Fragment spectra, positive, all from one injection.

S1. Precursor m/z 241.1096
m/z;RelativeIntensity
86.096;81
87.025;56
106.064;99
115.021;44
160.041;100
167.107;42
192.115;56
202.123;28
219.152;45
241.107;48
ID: By mass alone: 106.064 C7H8N+, 86.096 C5H12N+. Possible markers: 86.096 (leucine or isoleucine immonium). Retention time: 3.1 min.

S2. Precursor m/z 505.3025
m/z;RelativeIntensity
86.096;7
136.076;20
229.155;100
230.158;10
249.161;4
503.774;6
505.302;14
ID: Tentatively CCC(C)C(NC(=O)C1CCCN1C(=O)C(NC(=O)C(N)Cc1ccc(O)cc1)C(C)CC)C(=O)O or a related isomer (C26H40N4O6, [M+H]+). Retention time: 3.0 min.
Ranked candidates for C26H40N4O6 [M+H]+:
  CCC(C)C(NC(=O)C1CCCN1C(=O)C(NC(=O)C(N)Cc1ccc(O)cc1)C(C)CC)C(=O)O 0.38
  CCC(C)C(NC(=O)C1CCCN1C(=O)C(CC(C)C)NC(=O)C(N)Cc1ccc(O)cc1)C(=O)O (in silico) 0.03
  CCC(C)C(NC(=O)C(N)Cc1ccc(O)cc1)C(=O)N1CCCC1C(=O)NC(CC(C)C)C(=O)O (in silico) 0.03
  other 0.56
Fragment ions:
  m/z 505.302 C26H41N4O6+ (precursor)
  m/z 229.155 C11H21N2O3+
  m/z 136.076 C8H10NO+
  m/z 86.096 C5H12N+

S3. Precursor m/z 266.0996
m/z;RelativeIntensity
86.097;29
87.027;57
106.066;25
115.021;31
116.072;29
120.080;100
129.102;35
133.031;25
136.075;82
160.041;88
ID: Tentative composition C11H17NNaO5+. This ion alone may not settle the call. Retention time: 2.7 min.

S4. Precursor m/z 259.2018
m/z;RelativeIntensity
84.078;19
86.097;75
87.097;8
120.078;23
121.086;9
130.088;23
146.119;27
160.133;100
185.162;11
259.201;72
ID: Likely formula C13H26N2O3 ([M+H]+, ion C13H27N2O3+). Likely class: Carboxylic acids and derivatives. Retention time: 3.1 min.
Fragment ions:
  m/z 259.201 C13H27N2O3+ (precursor)
  m/z 160.133 C8H18NO2+
  m/z 121.086 C5H13O3+
  m/z 86.097 C5H12N+

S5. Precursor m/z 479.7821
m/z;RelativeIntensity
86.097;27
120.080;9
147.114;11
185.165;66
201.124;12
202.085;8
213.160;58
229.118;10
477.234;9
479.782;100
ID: By mass alone: 120.080 C8H10N+, 86.097 C5H12N+. Possible markers: 86.097 (leucine or isoleucine immonium). Retention time: 2.9 min.

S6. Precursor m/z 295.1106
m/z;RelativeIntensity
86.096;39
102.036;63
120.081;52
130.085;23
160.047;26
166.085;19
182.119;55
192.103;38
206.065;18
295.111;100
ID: Tentative composition C14H19N2O3S+. This scan alone may not settle the call. Retention time: 3.1 min.

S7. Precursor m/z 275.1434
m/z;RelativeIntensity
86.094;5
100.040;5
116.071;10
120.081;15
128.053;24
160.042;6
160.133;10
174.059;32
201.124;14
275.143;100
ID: Candidate ion formulas, none certain: C12H23N2O3S+ 0.44. By mass alone: 160.133 C8H18NO2+, 116.071 C5H10NO2+, 100.040 C4H6NO2+. Retention time: 2.6 min.

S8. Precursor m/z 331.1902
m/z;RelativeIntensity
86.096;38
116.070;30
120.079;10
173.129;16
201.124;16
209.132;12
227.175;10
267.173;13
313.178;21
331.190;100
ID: By mass alone: 116.070 C5H10NO2+, 86.096 C5H12N+. Possible markers: 86.096 (leucine or isoleucine immonium). Retention time: 2.8 min.

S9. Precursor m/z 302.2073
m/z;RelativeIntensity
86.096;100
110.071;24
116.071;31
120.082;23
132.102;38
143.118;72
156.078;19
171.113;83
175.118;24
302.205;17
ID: Tentative composition C14H28N3O4+. Retention time: 2.7 min.
Ranked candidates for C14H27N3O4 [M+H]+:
  Gly-Ile-Leu, CCC(C)C(NC(=O)CN)C(=O)NC(CC(C)C)C(=O)O 0.10
  Gly-Ile-Ile, CCC(C)C(NC(=O)C(NC(=O)CN)C(C)CC)C(=O)O 0.08
  Gly-Leu-Ile, CCC(C)C(NC(=O)C(CC(C)C)NC(=O)CN)C(=O)O 0.07
  Gly-Leu-Leu, CC(C)CC(NC(=O)C(CC(C)C)NC(=O)CN)C(=O)O 0.07
  CC(C)CC(N)C(=O)NCC(=O)NC(CC(C)C)C(=O)O 0.05
  other 0.63
Fragment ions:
  m/z 302.205 C14H28N3O4+ (precursor)
  m/z 171.113 C8H15N2O2+
  m/z 156.078 C6H10N3O2+
  m/z 143.118 C7H15N2O+
  m/z 132.102 C6H14NO2+
  m/z 120.082 C8H10N+
  m/z 116.071 C5H10NO2+
  m/z 110.071 C5H8N3+
  m/z 86.096 C5H12N+

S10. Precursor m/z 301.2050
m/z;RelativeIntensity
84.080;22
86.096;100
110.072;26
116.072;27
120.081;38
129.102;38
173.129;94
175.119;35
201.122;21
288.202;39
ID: By mass alone: 129.102 C6H13N2O+, 86.096 C5H12N+, 84.080 C5H10N+. Possible markers: 86.096 (leucine or isoleucine immonium), 84.080 (lysine or pipecolate immonium). Retention time: 3.1 min.

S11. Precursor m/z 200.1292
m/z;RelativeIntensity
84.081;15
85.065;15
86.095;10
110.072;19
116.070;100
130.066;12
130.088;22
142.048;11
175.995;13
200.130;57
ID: By mass alone: 116.070 C5H10NO2+, 85.065 C5H9O+, 84.081 C5H10N+. Possible markers: 84.081 (lysine or pipecolate immonium). Retention time: 2.9 min.

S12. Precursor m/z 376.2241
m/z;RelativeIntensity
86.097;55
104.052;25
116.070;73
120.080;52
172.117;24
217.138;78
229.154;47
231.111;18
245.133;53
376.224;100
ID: Likely formula C20H29N3O4 ([M+H]+, ion C20H30N3O4+). This scan alone may not settle the call. Retention time: 3.0 min.
Ranked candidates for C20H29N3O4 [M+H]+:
  Phe-Pro-Ile, CCC(C)C(NC(=O)C1CCCN1C(=O)C(N)Cc1ccccc1)C(=O)O 0.31
  other 0.69
Fragment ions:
  m/z 376.224 C20H30N3O4+ (precursor)
  m/z 245.133 C19H17+
  m/z 231.111 C13H15N2O2+
  m/z 229.154 C11H21N2O3+
  m/z 120.080 C8H10N+
  m/z 116.070 C5H10NO2+
  m/z 86.097 C5H12N+

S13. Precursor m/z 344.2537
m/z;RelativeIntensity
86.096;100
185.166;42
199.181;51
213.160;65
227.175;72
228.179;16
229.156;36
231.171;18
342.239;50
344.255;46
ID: Tentatively Leu-Ile-Val, CCC(C)C(NC(=O)C(N)CC(C)C)C(=O)NC(C(=O)O)C(C)C or a related isomer (C17H33N3O4, [M+H]+). Retention time: 2.8 min.
Fragment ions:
  m/z 344.255 C17H34N3O4+ (precursor)
  m/z 231.171 C11H23N2O3+
  m/z 229.156 C11H21N2O3+
  m/z 227.175 C12H23N2O2+
  m/z 213.160 C11H21N2O2+
  m/z 199.181 C11H23N2O+
  m/z 185.166 C10H21N2O+
  m/z 86.096 C5H12N+

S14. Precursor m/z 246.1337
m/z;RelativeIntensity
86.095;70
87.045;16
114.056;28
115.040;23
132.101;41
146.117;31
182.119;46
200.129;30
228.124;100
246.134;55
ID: Likely formula C11H19NO5 ([M+H]+, ion C11H20NO5+). This scan alone may not settle the call. Retention time: 2.7 min.
Fragment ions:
  m/z 246.134 C11H20NO5+ (precursor)
  m/z 228.124 C11H18NO4+
  m/z 200.129 C10H18NO3+
  m/z 146.117 C7H16NO2+
  m/z 132.101 C6H14NO2+
  m/z 87.045 C4H7O2+
  m/z 86.095 C5H12N+

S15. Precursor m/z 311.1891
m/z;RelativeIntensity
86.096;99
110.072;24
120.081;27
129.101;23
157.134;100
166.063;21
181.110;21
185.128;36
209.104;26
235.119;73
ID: By mass alone: 120.081 C8H10N+, 86.096 C5H12N+. Possible markers: 120.081 (phenylalanine immonium), 86.096 (leucine or isoleucine immonium). Retention time: 2.9 min.

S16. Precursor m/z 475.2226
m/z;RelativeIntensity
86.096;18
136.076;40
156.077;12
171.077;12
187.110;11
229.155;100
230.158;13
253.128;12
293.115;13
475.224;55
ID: Likely formula C20H34N4O7S ([M+H]+, ion C20H35N4O7S+). This scan alone may not settle the call. Retention time: 2.8 min.
Ranked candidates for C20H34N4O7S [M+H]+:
  CCC(C)C(NC(=O)C1CCCN1C(=O)C(CCSC)NC(=O)C(N)CC(=O)O)C(=O)O (in silico) 0.08
  CSCCC(NC(=O)C(N)CC(=O)O)C(=O)N1CCCC1C(=O)NC(CC(C)C)C(=O)O (in silico) 0.03
  other 0.89
Fragment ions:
  m/z 475.224 C20H35N4O7S+ (precursor)
  m/z 293.115 C11H21N2O5S+
  m/z 229.155 C11H21N2O3+
  m/z 187.110 C11H13N3+•
  m/z 171.077 C7H11N2O3+
  m/z 156.077 C6H10N3O2+
  m/z 136.076 C8H10NO+
  m/z 86.096 C5H12N+

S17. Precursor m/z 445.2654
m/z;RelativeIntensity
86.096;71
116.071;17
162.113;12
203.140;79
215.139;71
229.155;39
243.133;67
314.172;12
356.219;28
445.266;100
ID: Likely formula C20H36N4O7 ([M+H]+, ion C20H37N4O7+). Retention time: 2.6 min.
Fragment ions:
  m/z 445.266 C20H37N4O7+ (precursor)
  m/z 243.133 C11H19N2O4+
  m/z 229.155 C11H21N2O3+
  m/z 215.139 C10H19N2O3+
  m/z 162.113 C7H16NO3+
  m/z 116.071 C5H10NO2+
  m/z 86.096 C5H12N+

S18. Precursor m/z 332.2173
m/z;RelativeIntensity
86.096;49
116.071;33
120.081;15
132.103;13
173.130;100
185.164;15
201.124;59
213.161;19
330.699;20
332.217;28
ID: Likely formula C15H29N3O5 ([M+H]+, ion C15H30N3O5+). This scan alone may not settle the call. Retention time: 2.6 min.
Fragment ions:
  m/z 332.217 C15H30N3O5+ (precursor)
  m/z 201.124 C9H17N2O3+
  m/z 185.164 C10H21N2O+
  m/z 132.103 C6H14NO2+
  m/z 120.081 C8H10N+
  m/z 116.071 C5H10NO2+
  m/z 86.096 C5H12N+

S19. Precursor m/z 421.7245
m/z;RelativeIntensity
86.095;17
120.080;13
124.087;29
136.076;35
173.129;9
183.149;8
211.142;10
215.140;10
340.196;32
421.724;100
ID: By mass alone: 136.076 C8H10NO+, 124.087 C6H10N3+, 120.080 C8H10N+. Possible markers: 136.076 (tyrosine immonium), 120.080 (phenylalanine immonium). Retention time: 2.9 min.

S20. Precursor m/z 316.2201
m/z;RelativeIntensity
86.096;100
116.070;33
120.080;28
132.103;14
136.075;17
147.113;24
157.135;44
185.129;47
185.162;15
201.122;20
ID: By mass alone: 147.113 C6H15N2O2+, 116.070 C5H10NO2+, 86.096 C5H12N+. Possible markers: 86.096 (leucine or isoleucine immonium). Retention time: 2.5 min.

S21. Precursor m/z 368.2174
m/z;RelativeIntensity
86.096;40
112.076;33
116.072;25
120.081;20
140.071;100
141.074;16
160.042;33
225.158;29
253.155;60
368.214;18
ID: Likely formula C18H29N3O5 ([M+H]+, ion C18H30N3O5+). This scan alone may not settle the call. Retention time: 2.9 min.
Ranked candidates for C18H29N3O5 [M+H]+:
  CCC(C)C(NC(=O)C1CCCN1C(C)=O)C(=O)N1CCCC1C(=O)O (in silico) 0.06
  CC(=O)N1CCCC1C(=O)NC(CC(C)C)C(=O)N1CCCC1C(=O)O (in silico) 0.04
  other 0.90
Fragment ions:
  m/z 368.214 C18H30N3O5+ (precursor)
  m/z 253.155 C13H21N2O3+
  m/z 140.071 C7H10NO2+
  m/z 120.081 C8H10N+
  m/z 112.076 C6H10NO+
  m/z 86.096 C5H12N+

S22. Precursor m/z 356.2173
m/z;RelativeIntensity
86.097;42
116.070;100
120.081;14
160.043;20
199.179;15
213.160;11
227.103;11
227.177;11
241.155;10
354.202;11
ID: Likely formula C17H29N3O5 ([M+H]+, ion C17H30N3O5+). Retention time: 3.1 min.
Ranked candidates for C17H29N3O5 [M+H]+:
  CCCNC1OC1C(=O)NC(C(=O)N1CCCC1C(=O)O)C(C)CC 0.14
  CCCNC(=O)C1OC1NC(C(=O)N1CCCC1C(=O)O)C(C)CC 0.04
  CCC(=O)NC(C)C(=O)NC(CC(C)C)C(=O)N1CCCC1C(=O)O (in silico) 0.04
  other 0.78
Fragment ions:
  m/z 241.155 C12H21N2O3+
  m/z 227.103 C10H15N2O4+
  m/z 213.160 C11H21N2O2+
  m/z 199.179 C11H23N2O+
  m/z 120.081 C8H10N+
  m/z 116.070 C5H10NO2+
  m/z 86.097 C5H12N+

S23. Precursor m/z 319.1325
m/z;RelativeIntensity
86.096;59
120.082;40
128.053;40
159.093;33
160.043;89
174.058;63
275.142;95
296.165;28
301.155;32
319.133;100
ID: Likely formula C13H22N2O5S ([M+H]+, ion C13H23N2O5S+). Likely class: Carboxylic acids and derivatives. This scan alone may not settle the call. Retention time: 2.7 min.
Fragment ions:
  m/z 319.133 C13H23N2O5S+ (precursor)
  m/z 275.142 C12H23N2O3S+
  m/z 174.058 C7H12NO2S+
  m/z 160.043 C6H10NO2S+
  m/z 128.053 C6H10NS+
  m/z 86.096 C5H12N+

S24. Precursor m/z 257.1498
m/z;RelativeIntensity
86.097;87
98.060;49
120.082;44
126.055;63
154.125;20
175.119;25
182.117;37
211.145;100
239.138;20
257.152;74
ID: Candidate ion formulas, none certain: C12H21N2O4+ 0.92. If right, neutral C12H20N2O4, [M+H]+. Under C12H21N2O4+: fragments: 239.138 C12H19N2O3+, 211.145 C11H19N2O2+, 182.117 C10H16NO2+, 126.055 C6H8NO2+, 98.060 C5H8NO+, 86.097 C5H12N+. Neutral losses: CH2O2 to 211.145, C2H5NO2 to 182.117. Retention time: 2.5 min.

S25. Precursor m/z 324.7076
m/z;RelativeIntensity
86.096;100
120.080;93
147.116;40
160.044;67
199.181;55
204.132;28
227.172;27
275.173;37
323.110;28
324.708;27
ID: By mass alone: 120.080 C8H10N+, 86.096 C5H12N+. Possible markers: 120.080 (phenylalanine immonium), 86.096 (leucine or isoleucine immonium). Retention time: 3.0 min.

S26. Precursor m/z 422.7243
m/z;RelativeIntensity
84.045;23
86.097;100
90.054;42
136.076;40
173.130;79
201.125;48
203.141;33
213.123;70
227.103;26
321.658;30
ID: By mass alone: 136.076 C8H10NO+, 90.054 C3H8NO2+, 86.097 C5H12N+, 84.045 C4H6NO+. Possible markers: 136.076 (tyrosine immonium), 86.097 (leucine or isoleucine immonium), 84.045 (glutamate or glutamine fragment). Retention time: 2.8 min.

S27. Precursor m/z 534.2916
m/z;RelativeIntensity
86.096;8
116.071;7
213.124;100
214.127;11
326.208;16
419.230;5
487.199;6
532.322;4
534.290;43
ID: Likely formula C26H39N5O7 ([M+H]+, ion C26H40N5O7+). Likely class: Polypeptides. Retention time: 2.7 min.
Fragment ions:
  m/z 534.290 C26H40N5O7+ (precursor)
  m/z 213.124 C10H17N2O3+
  m/z 116.071 C5H10NO2+
  m/z 86.096 C5H12N+

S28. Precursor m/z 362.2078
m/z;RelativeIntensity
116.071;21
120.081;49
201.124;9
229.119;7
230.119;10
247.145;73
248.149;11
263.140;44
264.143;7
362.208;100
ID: Tentatively Val-Phe-Pro, CC(C)C(N)C(=O)NC(Cc1ccccc1)C(=O)N1CCCC1C(=O)O or a related isomer (C19H27N3O4, [M+H]+). Retention time: 2.5 min.
Fragment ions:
  m/z 362.208 C19H28N3O4+ (precursor)
  m/z 263.140 C14H19N2O3+
  m/z 247.145 C14H19N2O2+
  m/z 230.119 C14H16NO2+
  m/z 229.119 C10H17N2O4+
  m/z 120.081 C8H10N+
  m/z 116.071 C5H10NO2+

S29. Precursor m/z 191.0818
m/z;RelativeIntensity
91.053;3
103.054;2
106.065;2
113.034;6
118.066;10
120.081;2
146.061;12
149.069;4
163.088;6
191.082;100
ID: Likely formula C10H10N2O2 ([M+H]+, ion C10H11N2O2+). Retention time: 2.9 min.
Fragment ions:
  m/z 191.082 C10H11N2O2+ (precursor)
  m/z 146.061 C9H8NO+
  m/z 120.081 C8H10N+
  m/z 118.066 C8H8N+
  m/z 113.034 C4H5N2O2+
  m/z 106.065 C7H8N+
  m/z 103.054 C8H7+
  m/z 91.053 C7H7+

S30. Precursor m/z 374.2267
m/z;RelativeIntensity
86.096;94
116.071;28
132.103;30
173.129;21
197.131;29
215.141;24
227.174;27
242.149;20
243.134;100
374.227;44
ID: Ion formula C17H32N3O6+; adduct and structure open. This scan alone may not settle the call. Retention time: 2.8 min.
Ranked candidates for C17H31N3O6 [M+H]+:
  Glu-Ile-Leu, CCC(C)C(NC(=O)C(N)CCC(=O)O)C(=O)NC(CC(C)C)C(=O)O 0.12
  Ile-Glu-Ile, CCC(C)C(N)C(=O)NC(CCC(=O)O)C(=O)NC(C(=O)O)C(C)CC 0.07
  Leu-Glu-Ile, CCC(C)C(NC(=O)C(CCC(=O)O)NC(=O)C(N)CC(C)C)C(=O)O 0.05
  Leu-Glu-Leu, CC(C)CC(N)C(=O)NC(CCC(=O)O)C(=O)NC(CC(C)C)C(=O)O 0.04
  other 0.72
Fragment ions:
  m/z 374.227 C17H32N3O6+ (precursor)
  m/z 243.134 C11H19N2O4+
  m/z 242.149 C11H20N3O3+
  m/z 173.129 C8H17N2O2+
  m/z 132.103 C6H14NO2+
  m/z 116.071 C5H10NO2+
  m/z 86.096 C5H12N+

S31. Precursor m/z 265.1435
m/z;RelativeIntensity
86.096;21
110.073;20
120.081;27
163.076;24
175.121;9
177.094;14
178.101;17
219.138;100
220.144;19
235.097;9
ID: Neutral losses: CH2O2 to 219.138. By mass alone: 120.081 C8H10N+, 86.096 C5H12N+. Possible markers: 120.081 (phenylalanine immonium), 86.096 (leucine or isoleucine immonium). Retention time: 3.2 min.

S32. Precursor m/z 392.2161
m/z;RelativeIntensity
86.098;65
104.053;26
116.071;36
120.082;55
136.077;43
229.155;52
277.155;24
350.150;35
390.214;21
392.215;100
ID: By mass alone: 116.071 C5H10NO2+. Retention time: 2.5 min.

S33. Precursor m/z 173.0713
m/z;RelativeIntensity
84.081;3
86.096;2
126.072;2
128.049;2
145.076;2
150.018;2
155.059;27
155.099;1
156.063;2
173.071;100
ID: Likely formula C10H8N2O ([M+H]+, ion C10H9N2O+). This scan alone may not settle the call. Retention time: 2.7 min.
Fragment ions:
  m/z 173.071 C10H9N2O+ (precursor)
  m/z 155.059 C10H7N2+
  m/z 145.076 C9H9N2+
  m/z 128.049 C9H6N+

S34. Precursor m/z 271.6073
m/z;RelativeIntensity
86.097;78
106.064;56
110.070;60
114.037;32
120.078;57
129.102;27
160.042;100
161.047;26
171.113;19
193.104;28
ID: Unassigned. Retention time: 3.0 min.

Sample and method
Source: Mus musculus
MS platform: maXis
Preparation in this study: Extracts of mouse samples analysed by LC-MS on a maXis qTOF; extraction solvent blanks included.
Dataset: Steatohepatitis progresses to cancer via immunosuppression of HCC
